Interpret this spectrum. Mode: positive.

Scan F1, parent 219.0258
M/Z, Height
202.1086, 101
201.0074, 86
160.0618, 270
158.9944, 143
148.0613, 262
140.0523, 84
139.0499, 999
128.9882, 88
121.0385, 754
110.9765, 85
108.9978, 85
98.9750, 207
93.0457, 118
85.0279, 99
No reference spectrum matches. Candidate ion formulas, none certain: C7H11N2O2S2+, score 0.15. Low-mass fragments fit 139.0499 C6H7N2O2+. RT = 0.2 min

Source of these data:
Species: Homo sapiens
Instrument: maXis
Study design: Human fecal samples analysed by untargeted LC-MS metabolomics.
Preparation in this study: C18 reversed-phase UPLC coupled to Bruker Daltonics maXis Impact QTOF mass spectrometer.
Run details: material: feces; method: C18 reversed-phase UPLC, Bruker maXis Impact QTOF
Title: ONR - Human- QTOF
